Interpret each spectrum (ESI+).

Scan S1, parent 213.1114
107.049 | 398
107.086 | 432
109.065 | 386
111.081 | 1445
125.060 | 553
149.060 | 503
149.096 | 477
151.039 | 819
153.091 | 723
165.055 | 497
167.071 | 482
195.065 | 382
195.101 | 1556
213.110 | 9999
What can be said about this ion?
Losses from the precursor: H2O to 195.101, C2H6O to 167.071, C2H4O2 to 153.091, CH2O2 + H2O to 149.096. Fragments with one fitting formula: 111.081 C7H11O+, 109.065 C7H9O+, 107.086 C8H11+, 107.049 C7H7O+. Eluted at 1.1 min.

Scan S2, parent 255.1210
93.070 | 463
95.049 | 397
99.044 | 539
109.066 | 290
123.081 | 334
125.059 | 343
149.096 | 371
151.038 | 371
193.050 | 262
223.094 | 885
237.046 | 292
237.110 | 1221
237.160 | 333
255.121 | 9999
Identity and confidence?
Ion formula probably C11H20NaO5+. Eluted at 1.1 min.
Fragment ions: 255.121: precursor | 237.110: C11H18NaO4+ (H2O lost) | 223.094: C10H16NaO4+ (CH4O lost) | 151.038: C6H8NaO3+ | 149.096: C10H13O+ | 125.059: C7H9O2+ | 109.066: C7H9O+ | 99.044: C5H7O2+ | 95.049: C6H7O+ | 93.070: C7H9+

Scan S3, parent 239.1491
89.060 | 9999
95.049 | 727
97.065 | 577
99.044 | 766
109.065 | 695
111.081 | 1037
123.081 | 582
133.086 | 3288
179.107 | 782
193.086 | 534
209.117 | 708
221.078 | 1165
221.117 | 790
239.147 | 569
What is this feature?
[M+H]+ of C10H22O6, probably pentaethylene glycol, OCCOCCOCCOCCOCCO. Class: Organooxygen compounds. Eluted at 1.0 min.
Structure candidates for C10H22O6 [M+H]+, most likely first: pentaethylene glycol, OCCOCCOCCOCCOCCO: 84% | something else: 16%
Fragment ions: 239.147: precursor | 111.081: C7H11O+ | 109.065: C7H9O+ | 99.044: C5H7O2+ | 97.065: C6H9O+ | 95.049: C6H7O+ | 89.060: C4H9O2+ (*CCOCCO)

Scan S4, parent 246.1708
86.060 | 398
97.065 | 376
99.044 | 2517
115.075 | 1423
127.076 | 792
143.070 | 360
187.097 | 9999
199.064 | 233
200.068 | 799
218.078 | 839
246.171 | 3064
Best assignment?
Ion C12H24NO4+, likely [M]+ of C12H24NO4; structure open. Class: Organonitrogen compounds. Eluted at 1.0 min.
Fragment ions: 246.171: precursor | 187.097: C9H15O4+ (C3H9N lost) | 127.076: C7H11O2+ | 115.075: C6H11O2+ | 99.044: C5H7O2+

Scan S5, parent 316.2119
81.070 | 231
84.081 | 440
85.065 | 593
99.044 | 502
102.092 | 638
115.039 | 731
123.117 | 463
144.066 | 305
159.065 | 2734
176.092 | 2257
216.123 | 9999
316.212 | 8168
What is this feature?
Tentatively COC(=O)CCC(=O)OCCN1C(C)(C)CC(O)CC1(C)C (C16H29NO5, [M+H]+). Eluted at 1.0 min.
Structure candidates for C16H29NO5 [M+H]+, most likely first: COC(=O)CCC(=O)OCCN1C(C)(C)CC(O)CC1(C)C: 66% | C=C(CC(=O)OC)OOCCN1C(C)(C)CC(O)CC1(C)C: 6% | COC(=O)CCC(=O)OCCN1C(C)(C)CCC(O)C1(C)C: 3% | something else: 25%
Fragment ions: 316.212: precursor | 216.123: C10H18NO4+ | 176.092: C7H14NO4+ | 159.065: C7H11O4+ | 123.117: C9H15+ | 115.039: C5H7O3+ | 102.092: C5H12NO+ | 99.044: C5H7O2+ | 85.065: C5H9O+ | 84.081: C5H10N+

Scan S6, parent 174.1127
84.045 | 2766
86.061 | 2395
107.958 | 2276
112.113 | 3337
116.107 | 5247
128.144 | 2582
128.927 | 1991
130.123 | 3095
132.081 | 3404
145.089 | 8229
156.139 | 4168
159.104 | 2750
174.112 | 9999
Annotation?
Ion formula probably C8H16NO3+. Eluted at 1.0 min.

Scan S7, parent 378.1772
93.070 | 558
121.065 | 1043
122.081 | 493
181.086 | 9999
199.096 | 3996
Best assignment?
Ion formula probably C16H28NO9+. This scan alone may not settle the call. Eluted at 1.1 min.
Fragment ions: 199.096: C10H15O4+ | 181.086: C10H13O3+ | 122.081: C4H12NO3+ | 121.065: C8H9O+ | 93.070: C7H9+

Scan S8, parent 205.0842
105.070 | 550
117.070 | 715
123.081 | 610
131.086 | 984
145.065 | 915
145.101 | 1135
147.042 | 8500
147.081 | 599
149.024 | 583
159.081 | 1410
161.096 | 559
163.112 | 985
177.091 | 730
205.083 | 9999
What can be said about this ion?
Ion formula probably C10H14NaO3+. Eluted at 1.3 min.
Structure candidates for C10H14O3 [M+Na]+, most likely first: 2,2,6-trimethyl-7,7a-dihydro-3aH-1,3-benzodioxol-4-one, CC1=CC(=O)C2OC(C)(C)OC2C1: 9% | 2,2-dimethyl-4,4a,8,8a-tetrahydro-1,3-benzodioxin-5-one, CC1(C)OCC2C(=O)C=CCC2O1: 7% | 5-[(4S)-2,2-dimethyl-1,3-dioxolan-4-yl]penta-2,4-dienal, CC1(C)OCC(C=CC=CC=O)O1: 6% | 2,2,3a-trimethyl-4,7a-dihydro-1,3-benzodioxol-5-one, CC1(C)OC2C=CC(=O)CC2(C)O1: 4% | 2,2,7a-trimethyl-3a,4-dihydro-1,3-benzodioxol-5-one, CC1(C)OC2CC(=O)C=CC2(C)O1: 3% | something else: 71%
Fragment ions: 205.083: precursor | 147.081: C10H11O+ (H3NaO2 lost) | 147.042: C7H8NaO2+ (C3H6O lost) | 145.065: C10H9O+ (H5NaO2 lost) | 131.086: C10H11+ (H3NaO3 lost) | 117.070: C9H9+ (CH5NaO3 lost) | 105.070: C8H9+

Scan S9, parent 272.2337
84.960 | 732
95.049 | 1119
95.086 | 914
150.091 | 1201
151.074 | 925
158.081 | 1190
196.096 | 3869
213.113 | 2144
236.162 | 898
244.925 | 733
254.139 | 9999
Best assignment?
Fragments with one fitting formula: 95.086 C7H11+. Eluted at 1.2 min.

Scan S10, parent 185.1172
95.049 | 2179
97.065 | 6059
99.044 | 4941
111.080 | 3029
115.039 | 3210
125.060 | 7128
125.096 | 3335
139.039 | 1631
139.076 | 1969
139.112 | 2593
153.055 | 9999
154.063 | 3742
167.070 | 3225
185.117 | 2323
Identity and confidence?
Ion C10H17O3+, likely [M+H]+ of C10H16O3; structure open. Eluted at 1.2 min.
Fragment ions: 185.117: precursor | 139.112: C9H15O+ (CH2O2 lost) | 139.076: C8H11O2+ (C2H6O lost) | 125.060: C7H9O2+ (C3H8O lost) | 115.039: C5H7O3+ (C5H10 lost) | 111.080: C7H11O+ (C3H6O2 lost) | 99.044: C5H7O2+ (C5H10O lost) | 97.065: C6H9O+ (C4H8O2 lost) | 95.049: C6H7O+ (C4H10O2 lost)

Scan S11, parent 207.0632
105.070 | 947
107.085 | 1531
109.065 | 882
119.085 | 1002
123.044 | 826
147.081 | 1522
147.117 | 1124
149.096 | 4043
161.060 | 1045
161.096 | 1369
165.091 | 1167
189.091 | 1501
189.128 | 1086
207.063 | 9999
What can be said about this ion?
Ion formula probably C9H12NaO4+. Another ion of the same compound would help confirm this. Eluted at 1.0 min.

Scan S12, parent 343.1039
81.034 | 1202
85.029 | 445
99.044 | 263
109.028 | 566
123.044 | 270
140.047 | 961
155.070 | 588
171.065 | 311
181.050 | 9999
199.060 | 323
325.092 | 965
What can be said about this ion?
[M+H-H2O]+ of C15H20O10; a weak lead is COc1cc(C(=O)OCC2OC(O)C(O)C(O)C2O)cc(OC)c1O or something close to it. Class: Tannins. Eluted at 1.5 min.
Structure candidates for C15H20O10 [M+H-H2O]+, most likely first: COc1cc(C(=O)OCC2OC(O)C(O)C(O)C2O)cc(OC)c1O: 59% | Benzoic acid + 1O, 2MeO, O-Hex, COc1cc(C(=O)OC2OC(CO)C(O)C(O)C2O)cc(OC)c1O: 5% | something else: 36%
Fragment ions: 325.092: C15H17O8+ (H2O lost) | 181.050: C9H9O4+ | 155.070: C8H11O3+ | 109.028: C6H5O2+ | 85.029: C4H5O2+ | 81.034: C5H5O+

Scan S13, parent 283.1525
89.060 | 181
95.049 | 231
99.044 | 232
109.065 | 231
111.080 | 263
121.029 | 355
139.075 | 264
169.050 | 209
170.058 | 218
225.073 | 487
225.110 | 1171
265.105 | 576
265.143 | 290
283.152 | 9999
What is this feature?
Ion formula probably C13H24NaO5+. Eluted at 1.0 min.
Fragment ions: 283.152: precursor | 265.143: C13H22NaO4+ (H2O lost) | 225.110: C10H18NaO4+ (C3H6O lost) | 225.073: C9H14NaO5+ (C4H10 lost) | 139.075: C8H11O2+ | 121.029: C7H5O2+ | 111.080: C7H11O+ | 109.065: C7H9O+ | 99.044: C5H7O2+ | 95.049: C6H7O+ | 89.060: C4H9O2+

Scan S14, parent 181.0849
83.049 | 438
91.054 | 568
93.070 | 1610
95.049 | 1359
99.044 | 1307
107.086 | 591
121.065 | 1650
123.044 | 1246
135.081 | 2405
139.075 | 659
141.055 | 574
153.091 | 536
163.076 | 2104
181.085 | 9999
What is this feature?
Losses from the precursor: H2O to 163.076, CO to 153.091, C2H2O to 139.075, C2H4O2 to 121.065. Fragments with one fitting formula: 141.055 C7H9O3+, 123.044 C7H7O2+, 121.065 C8H9O+, 107.086 C8H11+, 99.044 C5H7O2+, 95.049 C6H7O+, 93.070 C7H9+, 91.054 C7H7+, 83.049 C5H7O+. Eluted at 1.1 min.

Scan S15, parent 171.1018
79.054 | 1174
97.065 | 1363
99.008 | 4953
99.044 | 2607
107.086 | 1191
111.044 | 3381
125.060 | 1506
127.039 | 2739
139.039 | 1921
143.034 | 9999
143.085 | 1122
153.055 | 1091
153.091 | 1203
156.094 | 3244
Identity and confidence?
Ion C9H15O3+, likely [M+H]+ of C9H14O3; structure open. Eluted at 1.0 min.
Structure candidates for C9H14O3 [M+H]+, most likely first: 4-hydroxybut-2-enyl 2-methylbut-2-enoate, CC=C(C)C(=O)OCC=CCO: 16% | 4-hydroxybut-2-enyl 3-methylbut-2-enoate, CC(C)=CC(=O)OCC=CCO: 7% | 2-(Diethoxymethyl)furan, CCOC(OCC)c1ccco1: 4% | something else: 73%
Fragment ions: 153.091: C9H13O2+ (H2O lost) | 127.039: C6H7O3+ (C3H8 lost) | 125.060: C7H9O2+ (C2H6O lost) | 111.044: C6H7O2+ (C3H8O lost) | 107.086: C8H11+ (CH2O2 + H2O lost) | 99.044: C5H7O2+ (C4H8O lost) | 99.008: C4H3O3+ (C5H12 lost) | 97.065: C6H9O+ (C3H6O2 lost) | 79.054: C6H7+ (C3H8O3 lost)

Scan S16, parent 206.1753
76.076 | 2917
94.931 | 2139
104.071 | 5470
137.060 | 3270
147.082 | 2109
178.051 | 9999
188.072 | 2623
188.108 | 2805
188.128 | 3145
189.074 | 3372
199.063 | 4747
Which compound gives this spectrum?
Ion formula probably C10H24NO3+. This scan alone may not settle the call. Eluted at 0.9 min.

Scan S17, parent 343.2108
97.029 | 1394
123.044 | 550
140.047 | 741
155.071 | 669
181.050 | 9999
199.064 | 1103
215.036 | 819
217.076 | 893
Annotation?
Ion formula probably C16H32NaO6+. This scan alone may not settle the call. Eluted at 0.9 min.

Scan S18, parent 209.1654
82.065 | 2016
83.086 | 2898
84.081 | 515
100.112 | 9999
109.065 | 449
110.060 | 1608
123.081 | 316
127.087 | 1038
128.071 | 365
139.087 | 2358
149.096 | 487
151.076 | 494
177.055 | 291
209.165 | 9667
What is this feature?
Ion C12H21N2O+, likely [M+H]+ of C12H20N2O; structure open. Eluted at 1.3 min.
Fragment ions: 209.165: precursor | 149.096: C10H13O+ (C2H8N2 lost) | 139.087: C7H11N2O+ (C5H10 lost) | 127.087: C6H11N2O+ (C6H10 lost) | 110.060: C6H8NO+ (C6H13N lost) | 109.065: C7H9O+ | 100.112: C6H14N+ | 84.081: C5H10N+ | 83.086: C6H11+ | 82.065: C5H8N+

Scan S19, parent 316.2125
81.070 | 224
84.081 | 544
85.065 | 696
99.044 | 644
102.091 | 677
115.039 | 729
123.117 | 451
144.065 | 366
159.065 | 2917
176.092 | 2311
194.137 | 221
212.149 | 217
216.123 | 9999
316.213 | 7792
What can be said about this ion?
Tentatively COC(=O)CCC(=O)OCCN1C(C)(C)CC(O)CC1(C)C (C16H29NO5, [M+H]+). Eluted at 1.4 min.
Structure candidates for C16H29NO5 [M+H]+, most likely first: COC(=O)CCC(=O)OCCN1C(C)(C)CC(O)CC1(C)C: 66% | C=C(CC(=O)OC)OOCCN1C(C)(C)CC(O)CC1(C)C: 6% | COC(=O)CCC(=O)OCCN1C(C)(C)CCC(O)C1(C)C: 3% | something else: 25%
Fragment ions: 316.213: precursor | 216.123: C10H18NO4+ | 176.092: C7H14NO4+ | 159.065: C7H11O4+ | 123.117: C9H15+ | 115.039: C5H7O3+ | 102.091: C5H12NO+ | 99.044: C5H7O2+ | 85.065: C5H9O+ | 84.081: C5H10N+

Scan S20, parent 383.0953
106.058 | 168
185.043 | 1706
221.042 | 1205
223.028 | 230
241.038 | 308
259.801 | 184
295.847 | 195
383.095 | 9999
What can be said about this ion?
[M+Na]+ of C15H20O10; probably COc1cc(C(=O)OC2OC(CO)C(O)C(O)C2O)cc(O)c1OC or a near isomer. Eluted at 0.9 min.
Structure candidates for C15H20O10 [M+Na]+, most likely first: Benzoic acid + 1O, 2MeO, O-Hex, COc1cc(C(=O)OC2OC(CO)C(O)C(O)C2O)cc(OC)c1O: 8% | Glucosyringic acid, COc1cc(C(=O)O)cc(OC)c1OC1OC(CO)C(O)C(O)C1O: 6% | COc1cc(C(=O)OC2OC(CO)C(O)C(O)C2O)cc(O)c1OC: 5% | something else: 81%
Fragment ions: 383.095: precursor | 221.042: C9H10NaO5+ | 185.043: C6H10NaO5+

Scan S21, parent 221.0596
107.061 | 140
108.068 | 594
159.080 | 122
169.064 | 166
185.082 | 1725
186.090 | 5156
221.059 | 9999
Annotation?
Ion C10H10ClN4+, likely [M+H]+ of C10H9ClN4; structure open. This scan alone may not settle the call. Eluted at 0.9 min.
Structure candidates for C10H9ClN4 [M+H]+, most likely first: 4-N-(6-chloropyridazin-3-yl)benzene-1,4-diamine, Nc1ccc(Nc2ccc(Cl)nn2)cc1: 21% | 4-N-(5-chloropyrimidin-2-yl)benzene-1,4-diamine, Nc1ccc(Nc2ncc(Cl)cn2)cc1: 3% | something else: 76%
Fragment ions: 221.059: precursor | 186.090: C10H10N4+• | 185.082: C10H9N4+ (HCl lost) | 108.068: C6H8N2+•

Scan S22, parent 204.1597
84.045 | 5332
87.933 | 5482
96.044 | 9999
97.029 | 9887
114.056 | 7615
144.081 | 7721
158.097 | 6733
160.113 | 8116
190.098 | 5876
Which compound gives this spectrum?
Ion formula C10H22NO3+; adduct and structure open. Eluted at 1.1 min.

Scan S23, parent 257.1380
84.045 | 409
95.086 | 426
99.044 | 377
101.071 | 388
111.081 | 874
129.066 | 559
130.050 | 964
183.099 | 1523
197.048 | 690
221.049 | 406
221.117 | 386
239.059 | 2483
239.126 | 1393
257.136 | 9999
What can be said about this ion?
Losses from the precursor: 2 H2O to 221.117, C6H10O4 to 111.081, C6H10O5 to 95.086. Fragments with one fitting formula: 111.081 C7H11O+, 101.071 C4H9N2O+, 95.086 C7H11+, 84.045 C4H6NO+. Eluted at 1.5 min.

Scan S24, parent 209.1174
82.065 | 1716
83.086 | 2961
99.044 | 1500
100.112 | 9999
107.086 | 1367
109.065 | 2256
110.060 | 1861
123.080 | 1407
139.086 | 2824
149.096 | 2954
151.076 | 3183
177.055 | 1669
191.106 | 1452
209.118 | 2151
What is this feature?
Ion formula C12H17O3+; adduct and structure open. Eluted at 1.4 min.
Fragment ions: 209.118: precursor | 191.106: C12H15O2+ (H2O lost) | 151.076: C9H11O2+ (C3H6O lost) | 149.096: C10H13O+ (C2H4O2 lost) | 109.065: C7H9O+ | 107.086: C8H11+ | 99.044: C5H7O2+ | 83.086: C6H11+

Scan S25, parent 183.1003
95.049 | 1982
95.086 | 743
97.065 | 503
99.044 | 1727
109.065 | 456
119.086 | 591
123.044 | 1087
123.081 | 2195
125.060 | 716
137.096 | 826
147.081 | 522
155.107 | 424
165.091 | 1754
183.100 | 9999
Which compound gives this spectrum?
Fragments with one fitting formula: 155.107 C9H15O2+, 137.096 C9H13O+, 125.060 C7H9O2+, 123.044 C7H7O2+, 119.086 C9H11+, 109.065 C7H9O+, 99.044 C5H7O2+, 97.065 C6H9O+, 95.086 C7H11+, 95.049 C6H7O+. Eluted at 1.1 min.

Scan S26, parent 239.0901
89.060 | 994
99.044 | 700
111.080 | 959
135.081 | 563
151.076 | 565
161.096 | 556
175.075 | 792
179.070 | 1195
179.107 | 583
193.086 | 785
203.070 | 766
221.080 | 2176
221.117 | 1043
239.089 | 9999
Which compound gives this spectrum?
Ion C10H16NaO5+, likely [M+Na]+ of C10H16O5; structure open. This scan alone may not settle the call. Eluted at 1.1 min.
Fragment ions: 239.089: precursor | 221.080: C10H14NaO4+ (H2O lost) | 179.070: C10H11O3+ (H5NaO2 lost) | 151.076: C9H11O2+ (CH5NaO3 lost) | 111.080: C7H11O+ | 99.044: C5H7O2+ | 89.060: C4H9O2+

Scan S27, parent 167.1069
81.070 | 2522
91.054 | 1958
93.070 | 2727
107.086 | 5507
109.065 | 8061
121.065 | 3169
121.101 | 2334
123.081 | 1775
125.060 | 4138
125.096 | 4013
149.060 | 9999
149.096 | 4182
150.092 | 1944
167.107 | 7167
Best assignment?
Ion formula C10H15O2+; adduct and structure open. Eluted at 1.0 min.
Fragment ions: 167.107: precursor | 149.096: C10H13O+ (H2O lost) | 125.060: C7H9O2+ (C3H6 lost) | 121.065: C8H9O+ (C2H6O lost) | 109.065: C7H9O+ (C3H6O lost) | 107.086: C8H11+ (C2H4O2 lost) | 93.070: C7H9+ (C3H6O2 lost) | 91.054: C7H7+ (C3H8O2 lost) | 81.070: C6H9+ (C4H6O2 lost)

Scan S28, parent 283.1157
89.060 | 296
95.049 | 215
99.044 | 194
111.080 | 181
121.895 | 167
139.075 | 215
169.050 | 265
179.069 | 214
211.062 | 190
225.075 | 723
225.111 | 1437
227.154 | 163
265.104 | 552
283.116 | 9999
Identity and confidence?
Ion C12H20NaO6+, likely [M+Na]+ of C12H20O6; structure open. Eluted at 1.0 min.
Structure candidates for C12H20O6 [M+Na]+, most likely first: CC1(C)OC2C(O)C3OC(C)(C)OC3C(O)C2O1: 4% | CC1(C)OCC(C2OC(O)C3OC(C)(C)OC32)O1: 4% | CC1(C)OCC(C2OC(O)C3(O)C(C)(C)C23O)O1: 3% | something else: 89%
Fragment ions: 283.116: precursor | 265.104: C12H18NaO5+ (H2O lost) | 225.111: C10H18NaO4+ (C2H2O2 lost) | 225.075: C9H14NaO5+ (C3H6O lost) | 179.069: C8H12NaO3+ | 169.050: C8H9O4+ | 139.075: C8H11O2+ | 111.080: C7H11O+ | 99.044: C5H7O2+ | 95.049: C6H7O+ | 89.060: C4H9O2+

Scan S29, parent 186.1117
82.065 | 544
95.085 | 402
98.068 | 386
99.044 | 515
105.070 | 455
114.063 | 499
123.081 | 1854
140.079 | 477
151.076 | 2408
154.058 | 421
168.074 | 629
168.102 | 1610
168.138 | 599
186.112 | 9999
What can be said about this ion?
Ion formula probably C9H16NO3+. This scan alone may not settle the call. Eluted at 1.0 min.
Fragment ions: 186.112: precursor | 168.102: C9H14NO2+ (H2O lost) | 151.076: C9H11O2+ (H2O + NH3 lost) | 105.070: C8H9+ (CH7NO3 lost) | 99.044: C5H7O2+ (C4H9NO lost) | 95.085: C7H11+ (C2H5NO3 lost) | 82.065: C5H8N+

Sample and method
Organism listed for the study: Homo sapiens
Instrument: Q Exactive
Preparation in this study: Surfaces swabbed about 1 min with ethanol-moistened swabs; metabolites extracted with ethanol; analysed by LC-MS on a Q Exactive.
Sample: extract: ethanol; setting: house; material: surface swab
Data set: Homechem LCMS data
MassIVE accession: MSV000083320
